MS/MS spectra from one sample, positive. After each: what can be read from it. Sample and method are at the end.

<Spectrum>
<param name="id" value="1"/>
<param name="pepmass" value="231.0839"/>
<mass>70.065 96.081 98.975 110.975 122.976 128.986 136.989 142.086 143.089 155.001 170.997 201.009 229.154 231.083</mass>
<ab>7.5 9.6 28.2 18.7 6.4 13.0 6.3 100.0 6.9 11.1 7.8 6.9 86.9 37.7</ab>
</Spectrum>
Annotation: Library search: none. No confident formula. By mass alone: 96.081 C6H10N+, 70.065 C4H8N+. tR 0.4 min.

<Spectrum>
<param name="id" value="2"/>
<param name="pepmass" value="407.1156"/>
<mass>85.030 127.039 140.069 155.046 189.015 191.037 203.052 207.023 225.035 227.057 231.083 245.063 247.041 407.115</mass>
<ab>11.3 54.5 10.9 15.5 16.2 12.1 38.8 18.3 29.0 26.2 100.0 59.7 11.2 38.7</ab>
<ion>"" "C6H7O3+" "" "" "" "" "C6H12NaO6+" "" "" "" "C8H16NaO6+ (loss of C6H8O6)" "C8H14NaO7+ (loss of C6H10O5)" "" "C14H24NaO12+ precursor"</ion>
</Spectrum>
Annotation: Best ion formula, uncertain: C14H24NaO12+. Class: Organooxygen compounds. (p = 0.56). tR 0.4 min.
Structure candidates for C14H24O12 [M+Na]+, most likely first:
CC(=O)OC1C(CO)OC(OC2(CO)OC(CO)C(O)C2O)C(O)C1O, p=0.15
CC(=O)OCC1OC(OC2OC(CO)C(O)C(O)C2O)C(O)C(O)C1O, p=0.09
CC(=O)OC1C(CO)OC(OC2C(CO)OC(O)C(O)C2O)C(O)C1O, p=0.05
CC(=O)OC1C(O)C(CO)OC(OC2C(CO)OC(O)C(O)C2O)C1O, p=0.05
none of these, p=0.66

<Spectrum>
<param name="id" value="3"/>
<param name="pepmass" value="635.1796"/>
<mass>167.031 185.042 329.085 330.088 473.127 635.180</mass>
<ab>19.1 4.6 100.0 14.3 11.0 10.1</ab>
<ion>"C6H8NaO4+" "C6H10NaO5+" "C12H18NaO9+" "" "C18H26NaO13+ (loss of C6H10O5)" "C24H36NaO18+ precursor"</ion>
</Spectrum>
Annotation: Best ion formula, uncertain: C24H36NaO18+. (p = 0.66). tR 0.4 min.

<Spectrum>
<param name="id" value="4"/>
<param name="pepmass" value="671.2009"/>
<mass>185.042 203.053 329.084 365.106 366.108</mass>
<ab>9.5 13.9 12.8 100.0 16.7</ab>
<ion>"C6H10NaO5+" "C6H12NaO6+" "C12H18NaO9+" "C12H22NaO11+" ""</ion>
</Spectrum>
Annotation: Ion C24H40NaO20+, likely [M+Na]+ of C24H40O20; structure open. (p = 0.89). tR 0.4 min.

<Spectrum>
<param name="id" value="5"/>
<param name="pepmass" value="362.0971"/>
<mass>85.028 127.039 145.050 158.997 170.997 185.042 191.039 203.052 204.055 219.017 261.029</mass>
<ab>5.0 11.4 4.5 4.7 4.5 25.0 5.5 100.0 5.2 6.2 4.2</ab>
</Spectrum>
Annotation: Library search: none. No confident formula. By mass alone: 127.039 C6H7O3+, 85.028 C4H5O2+. tR 0.5 min.

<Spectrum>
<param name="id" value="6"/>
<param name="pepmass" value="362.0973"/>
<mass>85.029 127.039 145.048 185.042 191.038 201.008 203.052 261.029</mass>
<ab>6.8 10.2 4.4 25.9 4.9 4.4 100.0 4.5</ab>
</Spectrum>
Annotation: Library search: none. No confident formula. By mass alone: 127.039 C6H7O3+, 85.029 C4H5O2+. tR 0.5 min.

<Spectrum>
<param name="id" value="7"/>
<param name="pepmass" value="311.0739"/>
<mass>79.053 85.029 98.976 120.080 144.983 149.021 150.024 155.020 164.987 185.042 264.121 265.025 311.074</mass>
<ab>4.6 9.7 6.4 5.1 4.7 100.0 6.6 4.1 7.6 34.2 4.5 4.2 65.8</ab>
<ion>"" "C4H5O2+" "" "" "" "C6H6NaO3+ (loss of C6H10O5)" "" "" "" "C6H10NaO5+ (loss of C6H6O3)" "" "" "C12H16NaO8+ precursor"</ion>
</Spectrum>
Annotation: Ion C12H16NaO8+, likely [M+Na]+ of C12H16O8; structure open. A better scan would help confirm this. (p = 0.82). tR 0.6 min.
Structure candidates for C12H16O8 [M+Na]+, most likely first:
Cc1occc(=O)c1OC1OC(CO)C(O)C(O)C1O, p=0.12
Glucosylisomaltol, CC(=O)c1occc1OC1OC(CO)C(O)C(O)C1O, p=0.04
none of these, p=0.84

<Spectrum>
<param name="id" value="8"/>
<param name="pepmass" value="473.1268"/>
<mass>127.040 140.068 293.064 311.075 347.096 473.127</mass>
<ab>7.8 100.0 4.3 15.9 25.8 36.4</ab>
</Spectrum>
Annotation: Best ion formula, uncertain: C18H26NaO13+. This ion alone may not settle the call. Much of the strong signal is not assigned to this ion. tR 0.8 min.

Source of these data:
Source given for the study: food metagenome
MS platform: maXis
Preparation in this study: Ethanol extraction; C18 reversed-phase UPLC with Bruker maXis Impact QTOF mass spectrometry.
Method: C18 RP-UPLC, Bruker maXis Impact QTOF
Extract: ethanol
Material: food
Data set: ONR - Human Diet - QTOF
